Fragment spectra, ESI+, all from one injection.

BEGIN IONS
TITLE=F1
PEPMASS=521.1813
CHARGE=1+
383.1485 999 C22H23O6+
121.0285 372 C7H5O2+
368.1246 153 C21H20O6+•
351.1224 144 C21H19O5+
229.0856 140 C14H13O3+
291.1016 108 C19H15O3+
323.1277 93 C20H19O4+
167.0703 92 C9H11O3+
319.0952 72 C20H15O4+
231.1009 66 C14H15O3+
263.1072 47 C18H15O2+
336.0976 41
308.1044 35
353.1019 28
337.1069 27
107.0497 25
352.1298 24
201.0907 20
END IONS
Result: Ion C29H29O9+, likely [M+H]+ of C29H28O9; structure open. Retention time: 5.5 min.

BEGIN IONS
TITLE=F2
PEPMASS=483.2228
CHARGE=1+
217.1586 999 C15H21O+
235.1691 737 C15H23O2+
483.2198 388 C24H35O10+ precursor
175.1116 78 C12H15O+
333.0774 71
127.0391 39
335.0942 30
337.1498 27
85.0290 24
189.1632 23
END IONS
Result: Ion C24H35O10+, likely [M+H]+ of C24H34O10; structure open. Likely class: Prenol lipids. Retention time: 5.5 min.

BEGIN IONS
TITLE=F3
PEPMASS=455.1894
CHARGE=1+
455.1883 999 C20H32NaO10+ precursor
411.1982 415 C19H32NaO8+ loss of CO2
289.0527 185 C9H14NaO9+
337.1258 64 C15H22NaO7+
245.0633 59 C8H14NaO7+
337.1654 52 C18H25O6+
369.1869 33 C17H30NaO7+ loss of C3H2O3
258.1687 30
271.9960 28
401.7539 26
408.1284 26
370.9318 26
176.8234 25
124.0209 25
END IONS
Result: Ion C20H32NaO10+, likely [M+Na]+ of C20H32O10; structure open. A better scan would help confirm this. Retention time: 5.6 min.

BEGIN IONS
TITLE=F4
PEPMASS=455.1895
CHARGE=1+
455.1884 999 C20H32NaO10+ precursor
411.1985 379 C19H32NaO8+ loss of CO2
287.0373 305 C9H12NaO9+
243.0473 111 C8H12NaO7+
337.1934 71
369.1856 43
343.2361 30
263.7450 28
93.0753 24
112.8597 22
END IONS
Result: Ion C20H32NaO10+, likely [M+Na]+ of C20H32O10; structure open. Retention time: 5.7 min.

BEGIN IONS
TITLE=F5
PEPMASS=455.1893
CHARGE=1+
455.1886 999 C20H32NaO10+ precursor
411.1977 437 C19H32NaO8+ loss of CO2
287.0370 351 C9H12NaO9+
243.0472 96 C8H12NaO7+
369.1877 57 C17H30NaO7+ loss of C3H2O3
337.1887 48
337.2930 28
409.2019 27
82.8789 25
90.8928 24
57.0850 22
END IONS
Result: Ion C20H32NaO10+, likely [M+Na]+ of C20H32O10; structure open. Retention time: 5.7 min.

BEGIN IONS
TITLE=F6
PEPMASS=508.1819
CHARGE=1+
179.0701 999 C10H11O3+
193.0859 239 C11H13O3+
297.1123 168 C18H17O4+
91.0548 91 C7H7+
337.2556 88
337.2203 84
105.0337 70 C7H5O+
259.1915 51
504.4010 48
163.8280 46
289.2893 46
104.9797 45
141.0547 41 C7H9O3+
88.1195 40
END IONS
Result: Ion C24H30NO11+, likely [M+NH4]+ of C24H26O11; structure open. A better scan would help confirm this. Retention time: 6.2 min.

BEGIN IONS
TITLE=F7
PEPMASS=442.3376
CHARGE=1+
59.0499 999 C3H7O+
117.0912 674 C6H13O2+
175.1324 220 C9H19O3+
57.0342 83 C3H5O+
425.3109 72 C21H45O8+ loss of NH3
337.2243 57
337.2628 55
233.1752 47 C12H25O4+
101.0965 35
115.0752 32
439.3983 27
427.8432 26
94.9004 23
END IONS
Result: [M+NH4]+ of C21H44O8, probably PPG (7), CC(O)COC(C)COC(C)COC(C)COC(C)COC(C)COC(C)CO. Retention time: 6.2 min.
Ranked candidates for C21H44O8 [M+NH4]+: PPG (7), CC(O)COC(C)COC(C)COC(C)COC(C)COC(C)COC(C)CO, p=0.86; CC(O)COCC(C)OCC(C)OCC(C)OCC(C)OCC(C)OCC(C)O, p=0.03; something else, p=0.11

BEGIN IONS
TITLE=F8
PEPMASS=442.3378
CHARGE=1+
59.0499 999 C3H7O+
117.0912 555 C6H13O2+
175.1326 226 C9H19O3+
57.0342 77 C3H5O+
233.1750 68 C12H25O4+
337.2421 50
251.1852 30
238.0219 29
115.0752 29
99.0810 28
END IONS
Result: [M+NH4]+ of C21H44O8, probably PPG (7), CC(O)COC(C)COC(C)COC(C)COC(C)COC(C)COC(C)CO. Retention time: 6.2 min.
Ranked candidates for C21H44O8 [M+NH4]+: PPG (7), CC(O)COC(C)COC(C)COC(C)COC(C)COC(C)COC(C)CO, p=0.86; CC(O)COCC(C)OCC(C)OCC(C)OCC(C)OCC(C)OCC(C)O, p=0.03; something else, p=0.11

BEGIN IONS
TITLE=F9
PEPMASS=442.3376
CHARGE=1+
59.0499 999 C3H7O+
117.0912 753 C6H13O2+
175.1332 233 C9H19O3+
57.0341 72 C3H5O+
337.2415 72
425.3096 70 C21H45O8+ loss of NH3
233.1751 59 C12H25O4+
99.0810 55 C6H11O+
115.0750 36
164.1528 29
167.7986 29
227.1391 27
101.0965 25
283.1967 25
198.8135 23
END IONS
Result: [M+NH4]+ of C21H44O8, probably PPG (7), CC(O)COC(C)COC(C)COC(C)COC(C)COC(C)COC(C)CO. Retention time: 6.2 min.
Ranked candidates for C21H44O8 [M+NH4]+: PPG (7), CC(O)COC(C)COC(C)COC(C)COC(C)COC(C)COC(C)CO, p=0.86; CC(O)COCC(C)OCC(C)OCC(C)OCC(C)OCC(C)OCC(C)O, p=0.03; something else, p=0.11

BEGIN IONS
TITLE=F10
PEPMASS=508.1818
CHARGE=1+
179.0700 999 C10H11O3+
193.0857 508 C11H13O3+
297.1120 309 C18H17O4+
105.0339 163 C7H5O+
337.2577 98
91.0547 90 C7H7+
240.8877 31
294.9856 31
84.9921 27
53.9103 24
END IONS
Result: Ion C24H30NO11+, likely [M+NH4]+ of C24H26O11; structure open. A better scan would help confirm this. Retention time: 6.2 min.

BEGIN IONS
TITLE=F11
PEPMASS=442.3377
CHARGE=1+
59.0499 999 C3H7O+
117.0912 727 C6H13O2+
175.1326 219 C9H19O3+
115.0757 68 C6H11O2+
337.2486 66
233.1740 66 C12H25O4+
57.0343 63 C3H5O+
337.2837 59
99.0810 43 C6H11O+
425.3126 43 C21H45O8+ loss of NH3
126.9422 34
177.1495 34
396.1897 29
END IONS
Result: [M+NH4]+ of C21H44O8, probably PPG (7), CC(O)COC(C)COC(C)COC(C)COC(C)COC(C)COC(C)CO. Likely class: Organooxygen compounds. Retention time: 6.2 min.
Ranked candidates for C21H44O8 [M+NH4]+: PPG (7), CC(O)COC(C)COC(C)COC(C)COC(C)COC(C)COC(C)CO, p=0.86; CC(O)COCC(C)OCC(C)OCC(C)OCC(C)OCC(C)OCC(C)O, p=0.03; something else, p=0.11

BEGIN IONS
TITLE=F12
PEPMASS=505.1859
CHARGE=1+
383.1483 999 C22H23O6+
105.0339 179 C7H5O+
368.1251 155 C21H20O6+•
351.1223 149 C21H19O5+
229.0859 118 C14H13O3+
291.1019 84 C19H15O3+
319.0962 65 C20H15O4+
323.1263 59
231.1010 54 C14H15O3+
353.1018 52 C20H17O6+
167.0703 50 C9H11O3+
336.0976 49
263.1054 42
352.1313 39
308.1037 36
337.1057 28
355.9933 26
248.0837 23
320.1048 22
287.0702 21
END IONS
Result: Tentative composition C29H29O8+. Retention time: 6.2 min.

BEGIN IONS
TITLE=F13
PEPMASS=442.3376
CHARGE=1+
59.0499 999 C3H7O+
117.0911 622 C6H13O2+
175.1330 210 C9H19O3+
233.1744 85 C12H25O4+
57.0342 68 C3H5O+
115.0753 57 C6H11O2+
146.0834 39
373.9576 37
237.0069 34
99.0810 34
251.1864 34
125.9867 29
END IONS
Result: [M+NH4]+ of C21H44O8, probably PPG (7), CC(O)COC(C)COC(C)COC(C)COC(C)COC(C)COC(C)CO. Likely class: Organooxygen compounds. Retention time: 6.2 min.
Ranked candidates for C21H44O8 [M+NH4]+: PPG (7), CC(O)COC(C)COC(C)COC(C)COC(C)COC(C)COC(C)CO, p=0.86; CC(O)COCC(C)OCC(C)OCC(C)OCC(C)OCC(C)OCC(C)O, p=0.03; something else, p=0.11

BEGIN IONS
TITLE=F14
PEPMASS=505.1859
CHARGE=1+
383.1483 999 C22H23O6+
105.0337 157 C7H5O+
351.1228 143 C21H19O5+
229.0856 135 C14H13O3+
368.1249 133 C21H20O6+•
323.1277 98 C20H19O4+
291.1009 81 C19H15O3+
319.0968 64 C20H15O4+
263.1065 56 C18H15O2+
336.0995 53
167.0703 46 C9H11O3+
231.1013 40 C14H15O3+
353.1024 36
352.1295 33
201.0906 28
308.1040 28
337.1062 25
330.1105 24
350.1151 24
321.0743 22
276.0777 21
END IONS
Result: Tentative composition C29H29O8+. Retention time: 6.2 min.

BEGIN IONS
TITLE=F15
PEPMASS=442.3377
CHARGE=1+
59.0499 999 C3H7O+
117.0912 522 C6H13O2+
175.1327 226 C9H19O3+
337.2346 90
337.2703 52
115.0754 51 C6H11O2+
142.0426 50
344.7359 44
233.1744 42 C12H25O4+
81.9791 39
57.0341 38
145.0067 37
64.9314 31
END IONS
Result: [M+NH4]+ of C21H44O8, probably PPG (7), CC(O)COC(C)COC(C)COC(C)COC(C)COC(C)COC(C)CO. Retention time: 6.2 min.
Ranked candidates for C21H44O8 [M+NH4]+: PPG (7), CC(O)COC(C)COC(C)COC(C)COC(C)COC(C)COC(C)CO, p=0.84; CC(O)COCC(C)OCC(C)OCC(C)OCC(C)OCC(C)OCC(C)O, p=0.03; something else, p=0.13

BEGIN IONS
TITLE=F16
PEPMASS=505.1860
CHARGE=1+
383.1484 999 C22H23O6+
105.0338 168 C7H5O+
368.1253 168 C21H20O6+•
351.1225 144 C21H19O5+
229.0858 127 C14H13O3+
291.1010 104 C19H15O3+
323.1273 80 C20H19O4+
319.0965 75 C20H15O4+
263.1058 62 C18H15O2+
167.0699 56 C9H11O3+
231.1010 41 C14H15O3+
336.0997 41
337.1060 36
353.1019 35
308.1051 33
352.1302 26
330.1086 23
350.1136 20
END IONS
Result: Tentative composition C29H29O8+. Retention time: 6.2 min.

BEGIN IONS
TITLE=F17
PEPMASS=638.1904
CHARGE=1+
383.1484 999
351.1228 131 C21H19O5+
337.2226 128
337.2583 102
401.1609 97
247.0983 81
368.1282 76 C24H18NO3+
291.0998 75 C14H20KO4+
419.3423 69
323.1258 67
278.2292 66
498.5558 65
285.7686 62
END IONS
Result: Tentative composition C33H33KN3O8+. Another ion of the same compound would help confirm this. Retention time: 6.3 min.

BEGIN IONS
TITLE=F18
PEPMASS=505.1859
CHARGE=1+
383.1485 999 C22H23O6+
105.0338 168 C7H5O+
368.1258 163 C21H20O6+•
351.1228 150 C21H19O5+
229.0860 136 C14H13O3+
291.1008 102 C19H15O3+
323.1278 90 C20H19O4+
319.0954 82 C20H15O4+
231.1010 62 C14H15O3+
263.1064 52 C18H15O2+
167.0706 50 C9H11O3+
336.1002 42
337.1053 41
352.1344 38
337.2411 37
308.1032 36
353.1018 27
293.0787 23
309.6808 20
END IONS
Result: Tentative composition C29H29O8+. Retention time: 6.3 min.

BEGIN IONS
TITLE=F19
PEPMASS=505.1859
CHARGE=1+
383.1484 999 C22H23O6+
368.1264 174 C21H20O6+•
105.0336 161 C7H5O+
351.1231 143 C21H19O5+
229.0866 131 C14H13O3+
337.2110 107
291.1009 88 C19H15O3+
319.0969 87 C20H15O4+
337.2494 79
167.0701 67 C9H11O3+
352.1319 64
450.4063 53
412.8759 51
218.0560 49
102.0773 47
END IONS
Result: Tentative composition C29H29O8+. Retention time: 6.3 min.

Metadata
Organism: Goeppertia zebrina
Acquired on: Orbitrap Fusion
Setting: botanical garden, adult live plants
Material: stem
Data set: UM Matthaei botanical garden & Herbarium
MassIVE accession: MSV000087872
